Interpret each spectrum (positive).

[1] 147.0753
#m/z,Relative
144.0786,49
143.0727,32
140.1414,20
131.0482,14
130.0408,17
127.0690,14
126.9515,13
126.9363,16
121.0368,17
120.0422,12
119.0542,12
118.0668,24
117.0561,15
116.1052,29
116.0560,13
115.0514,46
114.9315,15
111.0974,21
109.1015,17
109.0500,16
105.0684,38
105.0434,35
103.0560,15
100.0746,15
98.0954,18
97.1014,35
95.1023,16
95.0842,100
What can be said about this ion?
Neutral losses: HF to 127.0690, HCl to 111.0974. Elutes at 4.5 min.

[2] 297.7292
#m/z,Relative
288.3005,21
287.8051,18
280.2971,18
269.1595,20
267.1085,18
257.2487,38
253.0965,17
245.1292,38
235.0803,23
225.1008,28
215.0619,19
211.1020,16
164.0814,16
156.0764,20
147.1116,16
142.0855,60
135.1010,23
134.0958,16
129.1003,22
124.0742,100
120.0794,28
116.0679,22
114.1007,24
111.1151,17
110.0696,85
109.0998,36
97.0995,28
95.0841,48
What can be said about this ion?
Small ions: 97.0995 C7H13+. Elutes at 4.6 min.

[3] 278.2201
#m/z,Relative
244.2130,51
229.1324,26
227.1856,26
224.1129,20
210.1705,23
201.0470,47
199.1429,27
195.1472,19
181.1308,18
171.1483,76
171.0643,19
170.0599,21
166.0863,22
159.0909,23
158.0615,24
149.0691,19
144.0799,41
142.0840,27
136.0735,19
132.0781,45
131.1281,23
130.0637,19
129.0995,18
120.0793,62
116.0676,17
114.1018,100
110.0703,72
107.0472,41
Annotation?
Small ions: 131.1281 C5H15N4+. Formula candidates: C16H28N3O+ (53% of fragment height). Elutes at 4.2 min.

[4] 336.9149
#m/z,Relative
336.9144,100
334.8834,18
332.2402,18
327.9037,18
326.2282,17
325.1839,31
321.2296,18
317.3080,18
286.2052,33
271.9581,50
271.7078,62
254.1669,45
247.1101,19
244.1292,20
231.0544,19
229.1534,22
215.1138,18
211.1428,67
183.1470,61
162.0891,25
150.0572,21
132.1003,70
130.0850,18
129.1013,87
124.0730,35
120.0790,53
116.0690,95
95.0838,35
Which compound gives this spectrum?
Small ions: 116.0690 C5H10NO2+. Elutes at 5.3 min.

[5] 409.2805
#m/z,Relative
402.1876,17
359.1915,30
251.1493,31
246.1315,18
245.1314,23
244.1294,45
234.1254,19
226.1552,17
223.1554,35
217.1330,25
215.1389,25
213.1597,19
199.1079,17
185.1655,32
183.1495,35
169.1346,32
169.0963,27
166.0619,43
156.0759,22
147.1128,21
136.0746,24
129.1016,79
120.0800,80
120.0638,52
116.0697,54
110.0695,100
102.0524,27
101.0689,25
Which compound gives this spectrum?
Small ions: 120.0800 C8H10N+, 120.0638 C4H10NO3+, 116.0697 C5H10NO2+, 102.0524 C4H8NO2+, 101.0689 C4H9N2O+. Possible markers: 120.0800 (phenylalanine immonium). Elutes at 4.5 min.

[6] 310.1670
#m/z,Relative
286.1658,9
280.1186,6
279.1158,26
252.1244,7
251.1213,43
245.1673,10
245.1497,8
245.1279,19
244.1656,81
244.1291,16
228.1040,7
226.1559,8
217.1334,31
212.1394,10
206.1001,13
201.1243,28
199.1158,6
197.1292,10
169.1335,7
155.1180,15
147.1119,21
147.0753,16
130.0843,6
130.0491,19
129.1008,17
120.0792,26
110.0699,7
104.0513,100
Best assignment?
Small ions: 169.1335 C9H17N2O+, 155.1180 C8H15N2O+. Elutes at 4.2 min.

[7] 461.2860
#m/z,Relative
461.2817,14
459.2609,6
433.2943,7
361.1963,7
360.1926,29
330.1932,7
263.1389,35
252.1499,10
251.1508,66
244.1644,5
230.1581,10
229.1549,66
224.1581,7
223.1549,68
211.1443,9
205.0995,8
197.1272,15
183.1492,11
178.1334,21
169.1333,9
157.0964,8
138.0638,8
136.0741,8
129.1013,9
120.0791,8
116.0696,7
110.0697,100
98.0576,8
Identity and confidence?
Ion formula probably C23H37N6O4+. Estimated probability 0.57. Elutes at 4.7 min.
Fragment ions: 110.0697 C5H8N3+; 116.0696 C5H10NO2+; 120.0791 C8H10N+; 129.1013 C6H13N2O+; 136.0741 C8H10NO+; 138.0638 C6H8N3O+; 157.0964 C7H13N2O2+; 169.1333 C9H17N2O+; 183.1492 C10H19N2O+; 197.1272 C10H17N2O2+; 205.0995 C16H13+; 244.1644 C11H22N3O3+; 251.1508 C17H19N2+; 252.1499 C16H18N3+; 263.1389 C14H19N2O3+; 330.1932 C22H24N3+; 461.2817 precursor

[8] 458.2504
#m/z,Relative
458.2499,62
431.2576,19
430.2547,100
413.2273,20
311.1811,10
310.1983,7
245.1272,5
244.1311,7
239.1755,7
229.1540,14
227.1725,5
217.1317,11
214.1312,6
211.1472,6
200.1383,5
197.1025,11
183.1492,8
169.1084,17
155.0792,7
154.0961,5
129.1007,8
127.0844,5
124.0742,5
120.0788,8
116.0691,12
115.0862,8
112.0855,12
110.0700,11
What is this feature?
Ion formula probably C22H32N7O4+. Estimated probability 0.71. Elutes at 5.0 min.
Fragment ions: 110.0700 C5H8N3+; 112.0855 C5H10N3+; 115.0862 C5H11N2O+; 116.0691 C5H10NO2+; 120.0788 C8H10N+; 124.0742 C7H10NO+; 127.0844 C6H11N2O+; 129.1007 C6H13N2O+; 154.0961 C7H12N3O+; 155.0792 C7H11N2O2+; 183.1492 C10H19N2O+; 197.1025 C8H13N4O2+; 200.1383 C9H18N3O2+; 214.1312 C13H16N3+; 217.1317 C13H17N2O+; 227.1725 C12H23N2O2+; 244.1311 C15H18NO2+; 245.1272 C14H17N2O2+; 413.2273 C21H29N6O3+ loss of CH3NO; 430.2547 C21H32N7O3+ loss of CO; 458.2499 precursor

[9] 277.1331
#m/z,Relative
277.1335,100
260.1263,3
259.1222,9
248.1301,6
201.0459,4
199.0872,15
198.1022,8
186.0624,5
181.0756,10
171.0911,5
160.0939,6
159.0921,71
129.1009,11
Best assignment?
Ion formula probably C18H17N2O+. This scan alone may not settle the call. Elutes at 8.0 min.

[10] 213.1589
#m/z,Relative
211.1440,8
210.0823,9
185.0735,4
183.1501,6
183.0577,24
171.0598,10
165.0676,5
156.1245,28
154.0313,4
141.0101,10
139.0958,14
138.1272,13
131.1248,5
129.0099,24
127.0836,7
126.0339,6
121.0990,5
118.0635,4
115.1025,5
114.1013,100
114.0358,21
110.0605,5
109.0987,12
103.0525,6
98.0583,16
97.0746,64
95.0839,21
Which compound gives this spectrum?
Ion formula probably C11H21N2O2+. This scan alone may not settle the call. Estimated probability 0.69. Elutes at 4.5 min.
Fragment ions: 95.0839 C7H11+; 97.0746 C5H9N2+; 98.0583 C5H8NO+; 103.0525 C8H7+; 109.0987 C8H13+; 110.0605 C6H8NO+; 118.0635 C8H8N+ loss of C3H13NO2; 121.0990 C9H13+ loss of C2H8N2O2; 127.0836 C6H11N2O+ loss of C5H10O; 138.1272 C9H16N+ loss of C2H5NO2

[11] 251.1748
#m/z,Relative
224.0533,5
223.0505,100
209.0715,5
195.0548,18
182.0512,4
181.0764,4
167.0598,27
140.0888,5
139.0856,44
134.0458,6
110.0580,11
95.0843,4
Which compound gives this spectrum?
Ion formula probably C14H23N2O2+. This scan alone may not settle the call. Some main peaks are unassigned, so the spectrum may be mixed. Elutes at 6.6 min.

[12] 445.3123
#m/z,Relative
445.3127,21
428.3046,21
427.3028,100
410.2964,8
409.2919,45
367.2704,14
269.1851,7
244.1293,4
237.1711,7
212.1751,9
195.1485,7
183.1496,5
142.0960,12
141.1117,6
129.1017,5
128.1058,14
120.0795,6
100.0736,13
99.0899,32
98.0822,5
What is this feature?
Ion formula probably C20H41N6O5+. Another ion of the same compound would help confirm this. Estimated probability 0.83. Elutes at 4.8 min.
Fragment ions: 99.0899 C5H11N2+; 120.0795 C8H10N+; 128.1058 C7H14NO+; 129.1017 C6H13N2O+; 141.1117 C6H13N4+; 142.0960 C6H12N3O+; 195.1485 C11H19N2O+; 237.1711 C12H21N4O+; 367.2704 C19H35N4O3+ loss of CH6N2O2; 409.2919 C20H37N6O3+ loss of 2 H2O; 427.3028 C20H39N6O4+ loss of H2O; 445.3127 precursor

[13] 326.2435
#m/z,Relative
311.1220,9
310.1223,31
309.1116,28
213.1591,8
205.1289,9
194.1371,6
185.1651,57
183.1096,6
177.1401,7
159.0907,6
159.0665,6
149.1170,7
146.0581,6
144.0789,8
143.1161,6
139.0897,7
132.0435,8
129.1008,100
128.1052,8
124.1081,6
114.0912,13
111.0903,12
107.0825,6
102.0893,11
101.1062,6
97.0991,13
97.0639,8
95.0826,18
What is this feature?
Small ions: 101.1062 C5H13N2+, 97.0991 C7H13+. Elutes at 6.6 min.

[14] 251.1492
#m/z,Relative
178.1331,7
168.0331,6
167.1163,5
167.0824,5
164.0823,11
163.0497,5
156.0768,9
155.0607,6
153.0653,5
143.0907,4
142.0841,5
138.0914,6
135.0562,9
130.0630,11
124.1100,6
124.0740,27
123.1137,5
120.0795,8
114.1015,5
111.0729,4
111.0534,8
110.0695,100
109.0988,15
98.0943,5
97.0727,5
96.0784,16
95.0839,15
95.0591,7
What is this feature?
Formula candidates: C12H19N4O2+ (85% of fragment height). Elutes at 4.8 min.

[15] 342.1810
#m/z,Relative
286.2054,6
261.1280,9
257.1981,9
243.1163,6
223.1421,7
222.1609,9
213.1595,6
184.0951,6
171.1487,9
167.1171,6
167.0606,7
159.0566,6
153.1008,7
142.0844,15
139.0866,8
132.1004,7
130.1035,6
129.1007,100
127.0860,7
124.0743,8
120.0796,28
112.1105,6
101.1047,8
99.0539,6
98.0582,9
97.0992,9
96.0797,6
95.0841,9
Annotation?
Small ions: 112.1105 C7H14N+, 101.1047 C5H13N2+, 97.0992 C7H13+. Formula candidates: C19H24N3O3+ (84% of fragment height). Elutes at 6.0 min.

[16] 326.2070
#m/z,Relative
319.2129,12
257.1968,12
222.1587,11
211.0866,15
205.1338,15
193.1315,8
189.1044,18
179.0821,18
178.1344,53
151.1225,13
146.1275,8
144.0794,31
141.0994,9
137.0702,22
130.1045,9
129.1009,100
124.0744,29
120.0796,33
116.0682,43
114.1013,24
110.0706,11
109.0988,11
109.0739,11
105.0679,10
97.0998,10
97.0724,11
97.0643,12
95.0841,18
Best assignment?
Small ions: 151.1225 C9H15N2+, 146.1275 C6H16N3O+, 116.0682 C5H10NO2+, 97.0998 C7H13+. Formula candidates: C16H28N3O4+ (88% of fragment height). Elutes at 5.9 min.

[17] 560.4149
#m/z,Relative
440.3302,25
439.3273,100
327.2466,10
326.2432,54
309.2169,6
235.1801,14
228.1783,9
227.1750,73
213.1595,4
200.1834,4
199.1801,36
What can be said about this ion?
C31H54N5O4+; most likely C31H53N5O4 as [M+H]+. No structure assigned. Estimated probability 0.71. Elutes at 7.2 min.
Fragment ions: 199.1801 C11H23N2O+; 235.1801 C14H23N2O+
Structure candidates for C31H53N5O4 [M+H]+, most likely first: CNC(C(=O)NC(C(=O)N(C)C(C(=O)N(C)C(C(=O)NCCc1ccccc1)C(C)C)C(C)C)C(C)C)C(C)C (0.08); CC(C)CC(C(=O)NC(C(=O)N(C)C(C(=O)NCCc1ccccc1)C(C)C)C(C)C)N(C)C(=O)C(N)C(C)C (in silico) (0.03); CNC(CC(C)C)C(=O)NC(C(=O)NC(C(=O)N(C)C(C(=O)NCCc1ccccc1)C(C)C)C(C)C)C(C)C (in silico) (0.03); not listed (0.86)

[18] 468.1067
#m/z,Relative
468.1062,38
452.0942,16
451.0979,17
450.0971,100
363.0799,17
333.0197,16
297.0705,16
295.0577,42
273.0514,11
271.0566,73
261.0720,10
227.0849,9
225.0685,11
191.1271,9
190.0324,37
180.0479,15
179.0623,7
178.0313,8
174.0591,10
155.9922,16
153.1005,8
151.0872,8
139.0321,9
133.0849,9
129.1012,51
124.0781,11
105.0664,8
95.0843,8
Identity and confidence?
Ion formula probably C20H26N3O4S3+. Estimated probability 0.68. Elutes at 8.0 min.
Fragment ions: 95.0843 C7H11+; 105.0664 C3H9N2O2+; 129.1012 C6H13N2O+; 139.0321 C6H7N2S+; 151.0872 C5H15N2OS+; 153.1005 C8H13N2O+; 155.9922 C6H6NS2+; 178.0313 C9H8NOS+; 179.0623 C9H11N2S+; 191.1271 C9H19O4+; 333.0197 C16H13O4S2+; 450.0971 C20H24N3O3S3+ loss of H2O; 468.1062 precursor
Structure candidates for C20H25N3O4S3 [M+H]+, most likely first: COC(=O)C1(C)CSC(CC(O)C2CSC(C3CSC(c4ccccc4O)=N3)N2)=N1 (in silico) (0.11); not listed (0.89)

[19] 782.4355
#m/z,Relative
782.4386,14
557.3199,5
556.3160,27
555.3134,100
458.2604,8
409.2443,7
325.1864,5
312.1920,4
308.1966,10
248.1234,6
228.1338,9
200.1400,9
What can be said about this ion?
[M+H]+ of C35H59N9O11; a weak lead is CCC(C)C(NC(=O)C(N)CC(N)=O)C(=O)N1CCCC1C(=O)N1CCCC1C(=O)NC(CC(C)C)C(=O)NC(C(=O)NC(CCC(N)=O)C(=O)O)C(C)O or something close to it. Estimated probability 0.52. Elutes at 4.6 min.
Fragment ions: 200.1400 C14H18N+; 782.4386 precursor
Structure candidates for C35H59N9O11 [M+H]+, most likely first: CCC(C)C(NC(=O)C(N)CC(N)=O)C(=O)N1CCCC1C(=O)N1CCCC1C(=O)NC(CC(C)C)C(=O)NC(C(=O)NC(CCC(N)=O)C(=O)O)C(C)O (0.26); not listed (0.74)

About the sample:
Species: Xenorhabdus
MS platform: impact
Preparation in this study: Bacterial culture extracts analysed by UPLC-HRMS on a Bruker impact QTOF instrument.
Dataset: Xenorhabdus Photorhabdus GoetheUni
